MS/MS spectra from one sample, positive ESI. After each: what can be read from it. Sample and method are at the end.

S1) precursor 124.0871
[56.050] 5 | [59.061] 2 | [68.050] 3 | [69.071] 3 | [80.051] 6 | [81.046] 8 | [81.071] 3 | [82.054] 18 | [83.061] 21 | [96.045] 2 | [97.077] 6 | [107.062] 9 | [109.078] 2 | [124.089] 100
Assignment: Precursor loses NH3 to 107.062, HCN to 97.077. Fragments with one fitting formula: 97.077 C5H9N2+, 83.061 C4H7N2+, 81.071 C6H9+, 81.046 C4H5N2+, 80.051 C5H6N+, 69.071 C5H9+, 68.050 C4H6N+, 59.061 C2H7N2+, 56.050 C3H6N+. It comes off at 331 s.

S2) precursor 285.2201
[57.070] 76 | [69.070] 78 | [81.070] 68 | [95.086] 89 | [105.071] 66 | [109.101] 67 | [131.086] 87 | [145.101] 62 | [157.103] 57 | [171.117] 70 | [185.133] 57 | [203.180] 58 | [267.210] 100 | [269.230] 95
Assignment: Precursor loses H2O to 267.210. Fragments with one fitting formula: 171.117 C13H15+, 145.101 C11H13+, 131.086 C10H11+, 109.101 C8H13+, 105.071 C8H9+, 95.086 C7H11+, 81.070 C6H9+, 69.070 C5H9+, 57.070 C4H9+. It comes off at 335 s.

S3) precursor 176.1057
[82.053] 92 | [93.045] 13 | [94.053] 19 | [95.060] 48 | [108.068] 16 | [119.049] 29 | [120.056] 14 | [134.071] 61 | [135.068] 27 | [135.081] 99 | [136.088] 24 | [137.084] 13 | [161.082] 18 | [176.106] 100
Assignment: Ion formula probably C11H14NO+. Another ion of the same compound would help confirm this. It comes off at 339 s.

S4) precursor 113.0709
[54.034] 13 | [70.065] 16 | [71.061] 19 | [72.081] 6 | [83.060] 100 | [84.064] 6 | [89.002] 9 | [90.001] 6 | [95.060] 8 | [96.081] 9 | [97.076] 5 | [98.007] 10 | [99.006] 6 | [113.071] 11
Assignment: Ion C5H9N2O+, likely [M+H]+ of C5H8N2O; structure open. It comes off at 341 s.
Fragment ions: 54.034 = C3H4N+ (C2H5NO lost); 70.065 = C4H8N+ (HNCO lost); 71.061 = C3H7N2+ (C2H2O lost); 83.060 = C4H7N2+ (CH2O lost); 95.060 = C5H7N2+ (H2O lost); 113.071 = C5H9N2O+ precursor

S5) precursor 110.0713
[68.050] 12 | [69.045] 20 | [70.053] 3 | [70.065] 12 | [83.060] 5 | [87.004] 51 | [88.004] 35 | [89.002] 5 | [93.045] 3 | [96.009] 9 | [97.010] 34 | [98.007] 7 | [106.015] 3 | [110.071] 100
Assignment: Composition C5H8N3+; not identified further. This scan alone may not settle the call. It comes off at 344 s.

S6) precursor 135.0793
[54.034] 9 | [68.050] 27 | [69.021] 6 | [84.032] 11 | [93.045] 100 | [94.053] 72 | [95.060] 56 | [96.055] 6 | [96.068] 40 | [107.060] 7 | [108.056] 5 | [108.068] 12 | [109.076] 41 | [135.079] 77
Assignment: Composition C9H11O+; not identified further. This scan alone may not settle the call. Much of the strong signal is not assigned to this ion. It comes off at 345 s.

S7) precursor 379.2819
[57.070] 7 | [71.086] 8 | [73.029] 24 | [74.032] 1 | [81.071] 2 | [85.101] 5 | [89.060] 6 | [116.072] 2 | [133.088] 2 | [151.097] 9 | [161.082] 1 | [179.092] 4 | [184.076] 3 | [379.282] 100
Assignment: Ion C21H40NaO4+, likely [M+Na]+ of C21H40O4; structure open. It comes off at 346 s.
Fragment ions: 57.070 = C4H9+; 71.086 = C5H11+; 73.029 = C3H5O2+; 81.071 = C6H9+; 85.101 = C6H13+; 151.097 = C6H15O4+; 379.282 = C21H40NaO4+ precursor

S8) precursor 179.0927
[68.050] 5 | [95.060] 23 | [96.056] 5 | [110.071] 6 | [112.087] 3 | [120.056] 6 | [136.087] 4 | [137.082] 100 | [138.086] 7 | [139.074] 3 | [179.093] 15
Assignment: Ion C8H11N4O+, likely [M+H]+ of C8H10N4O; structure open. It comes off at 351 s.
Fragment ions: 68.050 = C4H6N+; 95.060 = C5H7N2+ (C3H4N2O lost); 96.056 = C4H6N3+ (C4H5NO lost); 110.071 = C5H8N3+ (C3H3NO lost); 120.056 = C6H6N3+ (C2H5NO lost); 137.082 = C6H9N4+ (C2H2O lost); 179.093 = C8H11N4O+ precursor

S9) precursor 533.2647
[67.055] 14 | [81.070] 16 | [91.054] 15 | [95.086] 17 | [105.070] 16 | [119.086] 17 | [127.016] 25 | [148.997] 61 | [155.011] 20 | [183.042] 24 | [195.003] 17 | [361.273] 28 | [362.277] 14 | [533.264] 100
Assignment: Ion C27H43NaO7P+, likely [M+Na]+ of C27H43O7P; structure open. Likely class: Glycerophospholipids. It comes off at 353 s.
Structure candidates for C27H43O7P [M+Na]+, most likely first: CCC=CCC=CCC=CCC=CCC=CCC=CCCC(=O)OCC(O)COP(=O)(O)OCC (in silico) 19%; CCC=CCC=CCC=CCC=CCC=CCC=CCCC(=O)OCC(O)COP(=O)(OC)OC 3%; not listed 78%
Fragment ions: 67.055 = C5H7+; 81.070 = C6H9+; 91.054 = C7H7+; 95.086 = C7H11+; 105.070 = C8H9+; 119.086 = C9H11+; 148.997 = C2H7NaO4P+; 195.003 = C3H9NaO6P+; 533.264 = C27H43NaO7P+ precursor

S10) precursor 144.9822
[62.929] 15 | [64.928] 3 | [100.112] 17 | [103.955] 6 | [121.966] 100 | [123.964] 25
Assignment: Reads as inorganic or metal-containing ion. It comes off at 353 s.

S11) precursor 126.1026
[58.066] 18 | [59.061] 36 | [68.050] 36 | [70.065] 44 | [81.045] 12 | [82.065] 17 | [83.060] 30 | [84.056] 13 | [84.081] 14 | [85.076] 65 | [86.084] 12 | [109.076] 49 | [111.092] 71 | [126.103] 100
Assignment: Composition C6H12N3+; not identified further. It comes off at 354 s.
Fragment ions: 58.066 = C3H8N+ (C3H4N2 lost); 59.061 = C2H7N2+ (C4H5N lost); 68.050 = C4H6N+ (C2H6N2 lost); 70.065 = C4H8N+ (C2H4N2 lost); 81.045 = C4H5N2+ (C2H7N lost); 82.065 = C5H8N+ (CH4N2 lost); 83.060 = C4H7N2+ (C2H5N lost); 84.056 = C3H6N3+ (C3H6 lost); 84.081 = C5H10N+ (CH2N2 lost); 85.076 = C4H9N2+ (C2H3N lost); 109.076 = C6H9N2+ (NH3 lost); 126.103 = C6H12N3+ precursor

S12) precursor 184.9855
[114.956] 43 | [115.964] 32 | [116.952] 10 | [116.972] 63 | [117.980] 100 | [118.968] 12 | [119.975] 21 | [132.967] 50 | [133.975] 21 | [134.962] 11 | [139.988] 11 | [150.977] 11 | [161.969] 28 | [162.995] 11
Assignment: Reads as inorganic or metal-containing ion. It comes off at 355 s.

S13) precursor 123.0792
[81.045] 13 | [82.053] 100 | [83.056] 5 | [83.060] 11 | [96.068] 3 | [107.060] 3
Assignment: Fragments with one fitting formula: 83.060 C4H7N2+, 81.045 C4H5N2+. It comes off at 358 s.

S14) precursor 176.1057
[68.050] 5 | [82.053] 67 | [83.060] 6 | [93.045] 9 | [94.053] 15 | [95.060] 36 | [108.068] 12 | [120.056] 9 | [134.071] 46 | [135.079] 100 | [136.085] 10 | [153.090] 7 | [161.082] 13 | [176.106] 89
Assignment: Ion formula probably C11H14NO+. This spectrum alone may not be enough to confirm it. It comes off at 360 s.
Fragment ions: 68.050 = C4H6N+; 134.071 = C9H10O+•; 135.079 = C9H11O+ (C2H3N lost); 176.106 = C11H14NO+ precursor

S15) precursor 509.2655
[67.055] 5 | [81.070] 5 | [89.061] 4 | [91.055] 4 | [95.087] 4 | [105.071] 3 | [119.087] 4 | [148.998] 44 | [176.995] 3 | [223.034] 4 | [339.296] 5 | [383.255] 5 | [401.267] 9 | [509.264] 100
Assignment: Ion formula probably C25H43NaO7P+. It comes off at 360 s.
Structure candidates for C25H43O7P [M+Na]+, most likely first: CCCCCC=CCC=CCC=CCC=CCCCC(=O)OCC(O)COP(=O)(O)OCC (in silico) 11%; not listed 89%
Fragment ions: 67.055 = C5H7+; 81.070 = C6H9+; 91.055 = C7H7+; 95.087 = C7H11+; 105.071 = C8H9+; 148.998 = C2H7NaO4P+; 223.034 = C5H13NaO6P+; 509.264 = C25H43NaO7P+ precursor

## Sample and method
Species: Mus musculus
Mass spectrometer: Q-Exactive
Preparation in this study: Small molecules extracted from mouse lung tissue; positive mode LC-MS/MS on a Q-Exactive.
Setting: On counter
Latitude and longitude as deposited: 32.84 N, 117.26 W
Treatment: air control
Method: positive mode LC-MS/MS, Q-Exactive
Medium: high-fat diet
Material: lung tissue
Genotype: LDLR knockout
Time: 4 weeks
Dataset: Mouse Lung Tissue Extract
Keywords: Mouse, Lung
